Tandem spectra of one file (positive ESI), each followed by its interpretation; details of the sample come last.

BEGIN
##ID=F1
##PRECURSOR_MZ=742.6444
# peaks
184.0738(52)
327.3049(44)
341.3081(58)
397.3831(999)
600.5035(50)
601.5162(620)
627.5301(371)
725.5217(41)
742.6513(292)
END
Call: C51H84NO2+; most likely C51H80O2 as [M+NH4]+. No structure assigned. This scan alone may not settle the call. Elutes at 10.8 min.
Peak formulas, by exact mass: 742.6513: C51H84NO2+ precursor; 397.3831: C29H49+; 327.3049: C24H39+
Chance of each structure for C51H80O2 [M+NH4]+: SE 29:1/22:6, CCC=CCC=CCC=CCC=CCC=CCC=CCCC(=O)OC1CCC2(C)C(=CCC3C2CCC2(C)C(C(C)CCC(CC)C(C)C)CCC32)C1: 0.30; something else: 0.70

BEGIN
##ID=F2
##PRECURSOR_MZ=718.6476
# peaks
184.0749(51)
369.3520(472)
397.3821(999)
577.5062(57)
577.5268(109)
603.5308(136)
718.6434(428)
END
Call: Tentatively SE 29:1/20:4, CCC=CCC=CCC=CCC=CCCCCCCC(=O)OC1CCC2(C)C(=CCC3C2CCC2(C)C(C(C)CCC(CC)C(C)C)CCC32)C1 or a related isomer (C49H80O2, [M+NH4]+). Elutes at 10.8 min.
Peak formulas, by exact mass: 718.6434: C49H84NO2+ precursor; 397.3821: C29H49+; 369.3520: C27H45+; 184.0749: C12H10NO+
Chance of each structure for C49H80O2 [M+NH4]+: SE 29:1/20:4, CCC=CCC=CCC=CCC=CCCCCCCC(=O)OC1CCC2(C)C(=CCC3C2CCC2(C)C(C(C)CCC(CC)C(C)C)CCC32)C1: 0.60; CCCCCC=CC=CC=CC=CCCCCCCCC(=O)OC1CCC2(C)C(=CCC3C2CCC2(C)C(C(C)CCC(C)C(C)C)CCC32)C1: 0.03; something else: 0.37

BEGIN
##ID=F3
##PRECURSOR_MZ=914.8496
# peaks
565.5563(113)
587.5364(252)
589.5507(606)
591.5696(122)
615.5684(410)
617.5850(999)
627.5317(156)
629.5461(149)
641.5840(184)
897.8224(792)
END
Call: C59H112NO5+; most likely C59H108O5 as [M+NH4]+. No structure assigned. Likely class: Glycerolipids. Elutes at 11.0 min.
Peak formulas, by exact mass: 897.8224: C59H109O5+ (NH3 lost); 641.5840: C43H77O3+; 617.5850: C41H77O3+; 615.5684: C41H75O3+; 591.5696: C39H75O3+; 587.5364: C39H71O3+; 565.5563: C37H73O3+

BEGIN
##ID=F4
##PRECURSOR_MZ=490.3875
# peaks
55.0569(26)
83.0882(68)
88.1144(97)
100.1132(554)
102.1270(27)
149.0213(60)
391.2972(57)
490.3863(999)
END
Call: Low-mass fragments fit 100.1132 C6H14N+. Candidate ion formulas, none certain: C30H52NO4+ (48% of fragment height). Elutes at 11.1 min.

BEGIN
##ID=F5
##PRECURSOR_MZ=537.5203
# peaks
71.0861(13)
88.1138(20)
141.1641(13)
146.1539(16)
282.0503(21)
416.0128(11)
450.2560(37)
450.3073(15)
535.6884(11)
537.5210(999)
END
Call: Low-mass fragments fit 146.1539 C8H20NO+, 141.1641 C10H21+, 71.0861 C5H11+. Elutes at 11.2 min.

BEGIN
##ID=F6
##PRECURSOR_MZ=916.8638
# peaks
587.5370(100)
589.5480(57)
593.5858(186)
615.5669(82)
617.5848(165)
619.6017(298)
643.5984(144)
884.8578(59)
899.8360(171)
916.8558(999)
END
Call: Unassigned. Elutes at 11.3 min.

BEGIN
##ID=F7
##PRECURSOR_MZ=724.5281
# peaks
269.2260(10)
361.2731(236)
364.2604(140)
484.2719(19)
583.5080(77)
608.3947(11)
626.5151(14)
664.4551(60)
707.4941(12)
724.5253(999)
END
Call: A weak lead: PE O-36:5, C41H74NO7P, [M+H]+. Elutes at 12.3 min.
Peak formulas, by exact mass: 724.5253: C41H75NO7P+ precursor; 583.5080: C39H67O3+; 364.2604: C18H39NO4P+; 361.2731: C23H37O3+; 269.2260: C20H29+

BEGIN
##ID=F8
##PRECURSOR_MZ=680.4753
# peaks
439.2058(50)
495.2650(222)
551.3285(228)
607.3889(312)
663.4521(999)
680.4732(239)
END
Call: Likely Tris(2,4-di-tert-butylphenyl)phosphate, CC(C)(C)c1ccc(OP(=O)(Oc2ccc(C(C)(C)C)cc2C(C)(C)C)Oc2ccc(C(C)(C)C)cc2C(C)(C)C)c(C(C)(C)C)c1 or a close isomer (C42H63O4P, [M+NH4]+). Elutes at 12.7 min.
Peak formulas, by exact mass: 680.4732: C42H67NO4P+ precursor; 663.4521: C42H64O4P+ (NH3 lost); 607.3889: C38H56O4P+ (C4H11N lost); 551.3285: C34H48O4P+; 495.2650: C30H40O4P+; 439.2058: C26H32O4P+
Chance of each structure for C42H63O4P [M+NH4]+: Tris(2,4-di-tert-butylphenyl)phosphate, CC(C)(C)c1ccc(OP(=O)(Oc2ccc(C(C)(C)C)cc2C(C)(C)C)Oc2ccc(C(C)(C)C)cc2C(C)(C)C)c(C(C)(C)C)c1: 0.36; tris(3,5-ditert-butylphenyl) phosphate, CC(C)(C)c1cc(OP(=O)(Oc2cc(C(C)(C)C)cc(C(C)(C)C)c2)Oc2cc(C(C)(C)C)cc(C(C)(C)C)c2)cc(C(C)(C)C)c1: 0.04; something else: 0.60

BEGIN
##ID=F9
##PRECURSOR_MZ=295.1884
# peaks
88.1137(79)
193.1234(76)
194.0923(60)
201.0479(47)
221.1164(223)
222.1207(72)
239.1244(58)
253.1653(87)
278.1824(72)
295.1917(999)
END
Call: Unknown. Elutes at 12.9 min.

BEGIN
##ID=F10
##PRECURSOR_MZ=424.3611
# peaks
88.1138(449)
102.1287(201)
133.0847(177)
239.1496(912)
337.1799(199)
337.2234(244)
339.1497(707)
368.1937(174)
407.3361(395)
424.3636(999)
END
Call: Mass differences fit NH3 to 407.3361. Low-mass fragments fit 102.1287 C6H16N+. Elutes at 13.2 min.

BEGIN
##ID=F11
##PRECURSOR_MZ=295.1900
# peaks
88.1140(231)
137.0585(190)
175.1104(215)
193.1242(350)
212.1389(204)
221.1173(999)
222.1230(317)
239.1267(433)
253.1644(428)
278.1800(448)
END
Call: No annotation. Elutes at 13.6 min.

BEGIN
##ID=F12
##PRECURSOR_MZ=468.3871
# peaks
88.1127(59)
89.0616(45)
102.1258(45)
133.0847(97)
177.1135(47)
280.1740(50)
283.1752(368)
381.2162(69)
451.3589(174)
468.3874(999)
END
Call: Ion formula probably C24H54NO7+. The call may need more than this one scan. Elutes at 13.8 min.

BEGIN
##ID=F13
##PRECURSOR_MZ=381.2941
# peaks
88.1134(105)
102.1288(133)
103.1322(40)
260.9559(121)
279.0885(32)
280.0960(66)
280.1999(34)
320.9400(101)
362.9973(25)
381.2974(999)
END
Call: Low-mass fragments fit 102.1288 C6H16N+. Elutes at 14.9 min.

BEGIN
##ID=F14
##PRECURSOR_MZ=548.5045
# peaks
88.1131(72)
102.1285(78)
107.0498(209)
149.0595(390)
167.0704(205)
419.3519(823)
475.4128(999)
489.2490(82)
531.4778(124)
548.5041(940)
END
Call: Likely Irganox 1076, CCCCCCCCCCCCCCCCCCOC(=O)CCc1cc(C(C)(C)C)c(O)c(C(C)(C)C)c1 or a close isomer (C35H62O3, [M+NH4]+). Likely class: Fatty Acyls. Elutes at 15.0 min.
Peak formulas, by exact mass: 548.5041: C35H66NO3+ precursor; 531.4778: C35H63O3+ (NH3 lost); 475.4128: C31H55O3+ (C4H11N lost); 419.3519: C27H47O3+; 167.0704: C9H11O3+; 149.0595: C9H9O2+; 107.0498: C7H7O+
Chance of each structure for C35H62O3 [M+NH4]+: Irganox 1076, CCCCCCCCCCCCCCCCCCOC(=O)CCc1cc(C(C)(C)C)c(O)c(C(C)(C)C)c1: 0.41; something else: 0.59

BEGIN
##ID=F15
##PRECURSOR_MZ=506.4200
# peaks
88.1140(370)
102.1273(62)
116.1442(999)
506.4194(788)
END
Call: Low-mass fragments fit 116.1442 C7H18N+, 102.1273 C6H16N+. Elutes at 17.3 min.

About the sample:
Organism: Mus musculus
Sample: enos background: +/+; genotype: db/db; material: kidney; health: diabetic
Study: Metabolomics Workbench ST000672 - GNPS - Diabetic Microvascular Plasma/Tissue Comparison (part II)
